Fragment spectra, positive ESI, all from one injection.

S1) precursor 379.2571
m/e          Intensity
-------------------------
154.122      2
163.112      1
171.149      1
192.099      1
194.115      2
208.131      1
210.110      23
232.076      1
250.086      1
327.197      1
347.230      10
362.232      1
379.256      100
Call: Ion formula probably C19H36N2NaO4+. (p = 0.60). Energy setting: 30.
Fragment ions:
- 379.256: C19H36N2NaO4+ precursor
- 210.110: C9H17NNaO3+
- 208.131: C10H19NNaO2+
- 194.115: C9H17NNaO2+
- 171.149: C9H19N2O+
- 154.122: C9H16NO+

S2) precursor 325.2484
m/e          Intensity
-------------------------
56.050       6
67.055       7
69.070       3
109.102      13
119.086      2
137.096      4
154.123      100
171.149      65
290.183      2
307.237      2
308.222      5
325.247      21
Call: Ion C18H33N2O3+, likely [M+H]+ of C18H32N2O3; structure open. (p = 0.85). Energy setting: 30.
Fragment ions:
- 325.247: C18H33N2O3+ precursor
- 171.149: C9H19N2O+
- 154.123: C9H16NO+
- 137.096: C9H13O+
- 109.102: C8H13+
- 67.055: C5H7+
- 56.050: C3H6N+

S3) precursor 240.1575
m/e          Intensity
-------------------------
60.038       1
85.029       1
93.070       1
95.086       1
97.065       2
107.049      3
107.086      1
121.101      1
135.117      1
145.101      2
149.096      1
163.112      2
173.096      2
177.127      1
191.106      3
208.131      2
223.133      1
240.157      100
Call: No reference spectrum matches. No formula scored well. Precursor loses CH4O to 208.131. Energy setting: 30.

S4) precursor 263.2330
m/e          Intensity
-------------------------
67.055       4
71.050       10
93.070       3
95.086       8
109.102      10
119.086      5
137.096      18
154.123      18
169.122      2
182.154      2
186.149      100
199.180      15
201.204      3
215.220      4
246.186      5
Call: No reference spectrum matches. No formula scored well. Energy setting: 30.

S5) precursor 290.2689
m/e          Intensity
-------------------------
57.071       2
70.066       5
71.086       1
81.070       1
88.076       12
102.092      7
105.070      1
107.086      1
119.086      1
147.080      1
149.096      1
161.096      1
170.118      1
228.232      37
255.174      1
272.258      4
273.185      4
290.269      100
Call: [M+H]+ of C16H35NO3; probably 2-[decyl-[2-(2-hydroxyethoxy)ethyl]amino]ethanol, CCCCCCCCCCN(CCO)CCOCCO or a near isomer. (p = 0.70). Energy setting: 30.
Structure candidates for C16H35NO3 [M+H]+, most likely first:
- 0.70 2-[decyl-[2-(2-hydroxyethoxy)ethyl]amino]ethanol, CCCCCCCCCCN(CCO)CCOCCO
- 0.30 something else
Fragment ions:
- 290.269: C16H36NO3+ precursor
- 228.232: C14H30NO+ (loss of C2H6O2)
- 102.092: C5H12NO+
- 88.076: C4H10NO+
- 70.066: C4H8N+
- 57.071: C4H9+

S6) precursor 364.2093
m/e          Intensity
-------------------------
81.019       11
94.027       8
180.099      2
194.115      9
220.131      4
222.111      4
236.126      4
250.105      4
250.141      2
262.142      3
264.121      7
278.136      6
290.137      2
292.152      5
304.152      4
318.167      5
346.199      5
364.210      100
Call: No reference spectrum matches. Ranked ion formulas (unconfirmed): C18H31NNaO5+, score 0.21. Precursor loses H2O to 346.199. Energy setting: 30.

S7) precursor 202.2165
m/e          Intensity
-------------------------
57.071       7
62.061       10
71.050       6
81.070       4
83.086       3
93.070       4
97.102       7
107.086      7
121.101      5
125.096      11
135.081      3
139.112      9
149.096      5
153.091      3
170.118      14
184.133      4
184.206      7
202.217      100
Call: Ion formula probably C12H28NO+. Energy setting: 30.

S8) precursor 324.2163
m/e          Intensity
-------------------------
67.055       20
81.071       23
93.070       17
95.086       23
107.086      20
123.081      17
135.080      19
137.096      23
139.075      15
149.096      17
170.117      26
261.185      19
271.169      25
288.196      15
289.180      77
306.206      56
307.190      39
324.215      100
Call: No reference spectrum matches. No formula scored well. Precursor loses NH3 to 307.190, H2O to 306.206, H2O + NH3 to 289.180, 2 H2O to 288.196. Fragments with one fitting formula: 149.096 C10H13O+, 137.096 C9H13O+, 123.081 C8H11O+, 107.086 C8H11+, 95.086 C7H11+, 93.070 C7H9+, 81.071 C6H9+, 67.055 C5H7+. Energy setting: 30.

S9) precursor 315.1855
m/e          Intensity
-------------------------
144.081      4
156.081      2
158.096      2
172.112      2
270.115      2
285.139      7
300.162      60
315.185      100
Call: Ion C22H23N2+, likely [M+H]+ of C22H22N2; structure open. Energy setting: 30.

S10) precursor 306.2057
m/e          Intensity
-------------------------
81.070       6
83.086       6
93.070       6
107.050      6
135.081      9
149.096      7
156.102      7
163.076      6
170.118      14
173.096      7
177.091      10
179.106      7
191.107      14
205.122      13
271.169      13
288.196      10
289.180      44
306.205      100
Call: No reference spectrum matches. No formula scored well. Precursor loses NH3 to 289.180, H2O to 288.196, H2O + NH3 to 271.169. Fragments with one fitting formula: 173.096 C12H13O+, 149.096 C10H13O+, 135.081 C9H11O+, 107.050 C7H7O+, 93.070 C7H9+, 83.086 C6H11+, 81.070 C6H9+. Energy setting: 30.

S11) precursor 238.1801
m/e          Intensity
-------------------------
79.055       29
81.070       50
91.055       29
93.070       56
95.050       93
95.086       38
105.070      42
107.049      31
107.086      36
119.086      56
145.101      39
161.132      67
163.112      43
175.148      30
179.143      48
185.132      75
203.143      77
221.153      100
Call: Ion C14H24NO2+, likely [M+NH4]+ of C14H20O2; structure open. (p = 0.83). Energy setting: 30.
Fragment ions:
- 203.143: C14H19O+ (loss of H2O + NH3)
- 185.132: C14H17+ (loss of 2 H2O + NH3)
- 179.143: C12H19O+ (loss of C2H5NO)
- 175.148: C13H19+ (loss of CH5NO2)
- 163.112: C11H15O+ (loss of C3H9NO)
- 161.132: C12H17+ (loss of C2H7NO2)
- 145.101: C11H13+ (loss of C3H11NO2)
- 119.086: C9H11+
- 107.086: C8H11+
- 107.049: C7H7O+
- 105.070: C8H9+
- 95.086: C7H11+
- 95.050: C6H7O+
- 93.070: C7H9+
- 91.055: C7H7+
- 81.070: C6H9+
- 79.055: C6H7+

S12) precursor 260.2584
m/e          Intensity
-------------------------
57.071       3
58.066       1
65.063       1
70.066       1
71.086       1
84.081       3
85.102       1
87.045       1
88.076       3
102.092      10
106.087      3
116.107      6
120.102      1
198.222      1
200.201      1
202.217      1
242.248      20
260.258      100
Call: The ion is C15H34NO2+. (p = 1.00). Energy setting: 30.
Fragment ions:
- 260.258: C15H34NO2+ precursor
- 202.217: C12H28NO+ (loss of C3H6O)
- 200.201: C12H26NO+ (loss of C3H8O)
- 87.045: C4H7O2+
- 71.086: C5H11+
- 57.071: C4H9+

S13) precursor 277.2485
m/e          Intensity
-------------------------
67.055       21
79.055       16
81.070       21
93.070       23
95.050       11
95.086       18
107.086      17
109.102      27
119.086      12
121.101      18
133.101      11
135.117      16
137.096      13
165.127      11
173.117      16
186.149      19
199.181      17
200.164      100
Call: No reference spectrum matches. No formula scored well. Fragments with one fitting formula: 67.055 C5H7+. Energy setting: 30.

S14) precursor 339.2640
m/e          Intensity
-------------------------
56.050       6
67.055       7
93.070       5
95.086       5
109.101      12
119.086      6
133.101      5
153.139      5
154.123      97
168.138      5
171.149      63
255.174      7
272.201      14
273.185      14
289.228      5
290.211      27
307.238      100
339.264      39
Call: Ion formula probably C19H35N2O3+. (p = 0.75). Energy setting: 30.
Fragment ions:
- 339.264: C19H35N2O3+ precursor
- 289.228: C18H29N2O+ (loss of CH6O2)
- 171.149: C9H19N2O+
- 168.138: C10H18NO+
- 154.123: C9H16NO+
- 153.139: C9H17N2+
- 133.101: C10H13+
- 119.086: C9H11+
- 109.101: C8H13+
- 95.086: C7H11+
- 93.070: C7H9+
- 67.055: C5H7+
- 56.050: C3H6N+

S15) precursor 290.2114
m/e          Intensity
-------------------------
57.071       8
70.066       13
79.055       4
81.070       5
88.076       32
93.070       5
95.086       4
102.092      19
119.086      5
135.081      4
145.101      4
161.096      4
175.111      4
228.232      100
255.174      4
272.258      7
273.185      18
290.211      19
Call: Ion formula probably C18H28NO2+. Energy setting: 30.

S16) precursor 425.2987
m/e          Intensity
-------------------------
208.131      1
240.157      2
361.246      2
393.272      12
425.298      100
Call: Ion formula probably C21H42N2NaO5+. Energy setting: 30.

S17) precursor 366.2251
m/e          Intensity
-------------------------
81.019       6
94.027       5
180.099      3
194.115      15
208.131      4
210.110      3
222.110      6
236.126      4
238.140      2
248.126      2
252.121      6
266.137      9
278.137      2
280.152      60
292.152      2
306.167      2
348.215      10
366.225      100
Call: Ion C18H33NNaO5+, likely [M+Na]+ of C18H33NO5; structure open. (p = 0.84). Energy setting: 30.
Fragment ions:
- 366.225: C18H33NNaO5+ precursor
- 348.215: C18H31NNaO4+ (loss of H2O)
- 280.152: C13H23NNaO4+ (loss of C5H10O)
- 266.137: C12H21NNaO4+
- 252.121: C11H19NNaO4+
- 222.110: C10H17NNaO3+
- 210.110: C9H17NNaO3+
- 208.131: C10H19NNaO2+
- 194.115: C9H17NNaO2+
- 180.099: C8H15NNaO2+
- 94.027: C3H5NNaO+
- 81.019: CH5O4+

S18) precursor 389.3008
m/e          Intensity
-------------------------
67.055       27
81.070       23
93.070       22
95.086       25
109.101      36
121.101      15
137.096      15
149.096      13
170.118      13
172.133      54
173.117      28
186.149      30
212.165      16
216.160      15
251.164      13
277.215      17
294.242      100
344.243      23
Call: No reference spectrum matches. No formula scored well. Precursor loses C2H7N to 344.243. Fragments with one fitting formula: 170.118 C9H16NO2+, 149.096 C10H13O+, 137.096 C9H13O+, 121.101 C9H13+, 109.101 C8H13+, 95.086 C7H11+, 93.070 C7H9+, 81.070 C6H9+, 67.055 C5H7+. Energy setting: 30.

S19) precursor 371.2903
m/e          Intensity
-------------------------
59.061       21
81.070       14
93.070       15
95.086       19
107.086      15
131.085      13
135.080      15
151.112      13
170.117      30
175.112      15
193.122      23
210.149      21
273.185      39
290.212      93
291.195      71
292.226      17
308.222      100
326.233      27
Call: Ion formula probably C20H39N2O4+. This ion alone may not settle the call. (p = 0.87). Energy setting: 30.
Fragment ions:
- 326.233: C18H32NO4+ (loss of C2H7N)
- 290.212: C18H28NO2+ (loss of C2H11NO2)
- 210.149: C12H20NO2+
- 193.122: C12H17O2+
- 175.112: C12H15O+
- 170.117: C9H16NO2+
- 151.112: C10H15O+
- 135.080: C9H11O+
- 131.085: C10H11+
- 107.086: C8H11+
- 95.086: C7H11+
- 93.070: C7H9+
- 81.070: C6H9+
- 59.061: C2H7N2+

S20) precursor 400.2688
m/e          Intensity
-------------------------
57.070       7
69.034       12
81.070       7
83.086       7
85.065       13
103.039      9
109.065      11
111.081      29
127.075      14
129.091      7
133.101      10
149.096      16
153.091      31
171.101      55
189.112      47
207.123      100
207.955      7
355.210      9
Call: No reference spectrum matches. No formula scored well. Fragments with one fitting formula: 129.091 C7H13O2+, 127.075 C7H11O2+, 111.081 C7H11O+, 109.065 C7H9O+, 103.039 C4H7O3+, 85.065 C5H9O+, 83.086 C6H11+, 81.070 C6H9+, 69.034 C4H5O+, 57.070 C4H9+. Energy setting: 30.

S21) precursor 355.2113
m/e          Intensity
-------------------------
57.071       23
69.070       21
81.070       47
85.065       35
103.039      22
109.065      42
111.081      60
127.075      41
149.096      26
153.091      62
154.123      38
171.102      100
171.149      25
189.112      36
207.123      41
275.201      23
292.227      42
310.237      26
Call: Ion C19H31O6+, likely [M+H]+ of C19H30O6; structure open. (p = 0.89). Energy setting: 30.
Fragment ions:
- 275.201: C18H27O2+ (loss of CH4O4)
- 207.123: C9H19O5+
- 189.112: C9H17O4+
- 171.102: C9H15O3+
- 153.091: C9H13O2+
- 149.096: C10H13O+
- 127.075: C7H11O2+
- 111.081: C7H11O+
- 109.065: C7H9O+
- 103.039: C4H7O3+
- 85.065: C5H9O+
- 81.070: C6H9+
- 69.070: C5H9+
- 57.071: C4H9+

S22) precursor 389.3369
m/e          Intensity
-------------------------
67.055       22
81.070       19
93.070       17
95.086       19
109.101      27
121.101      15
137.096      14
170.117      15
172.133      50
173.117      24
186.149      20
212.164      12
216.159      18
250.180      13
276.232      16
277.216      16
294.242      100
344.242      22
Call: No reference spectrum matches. No formula scored well. Fragments with one fitting formula: 121.101 C9H13+, 109.101 C8H13+, 95.086 C7H11+, 93.070 C7H9+, 81.070 C6H9+, 67.055 C5H7+. Energy setting: 30.

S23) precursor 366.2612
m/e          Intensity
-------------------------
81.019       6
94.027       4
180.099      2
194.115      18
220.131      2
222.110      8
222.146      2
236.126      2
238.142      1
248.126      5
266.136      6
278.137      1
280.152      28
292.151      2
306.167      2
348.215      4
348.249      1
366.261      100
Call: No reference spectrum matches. Ranked ion formulas (unconfirmed): C16H36N3O6+, score 0.22. Energy setting: 30.

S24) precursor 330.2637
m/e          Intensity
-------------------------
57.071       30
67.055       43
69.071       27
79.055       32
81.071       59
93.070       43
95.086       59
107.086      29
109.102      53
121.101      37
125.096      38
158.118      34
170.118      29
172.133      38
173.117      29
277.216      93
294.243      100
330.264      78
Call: Ion C18H36NO4+, likely [M+H]+ of C18H35NO4; structure open. (p = 0.71). Energy setting: 30.
Fragment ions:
- 330.264: C18H36NO4+ precursor
- 173.117: C9H17O3+
- 172.133: C9H18NO2+
- 170.118: C9H16NO2+
- 158.118: C8H16NO2+
- 125.096: C8H13O+
- 121.101: C9H13+
- 109.102: C8H13+
- 107.086: C8H11+
- 95.086: C7H11+
- 93.070: C7H9+
- 81.071: C6H9+
- 79.055: C6H7+
- 69.071: C5H9+
- 67.055: C5H7+
- 57.071: C4H9+

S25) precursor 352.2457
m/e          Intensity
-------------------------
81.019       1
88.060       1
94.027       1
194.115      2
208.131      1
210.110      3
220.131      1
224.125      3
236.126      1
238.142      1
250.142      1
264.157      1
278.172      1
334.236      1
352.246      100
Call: The ion is C18H35NNaO4+. This ion alone may not settle the call. (p = 0.98). Energy setting: 30.
Fragment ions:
- 352.246: C18H35NNaO4+ precursor
- 334.236: C18H33NNaO3+ (loss of H2O)
- 264.157: C13H23NNaO3+ (loss of C5H12O)
- 250.142: C12H21NNaO3+
- 238.142: C11H21NNaO3+
- 236.126: C11H19NNaO3+
- 220.131: C11H19NNaO2+
- 210.110: C9H17NNaO3+
- 208.131: C10H19NNaO2+
- 194.115: C9H17NNaO2+
- 94.027: C3H5NNaO+
- 81.019: CH5O4+
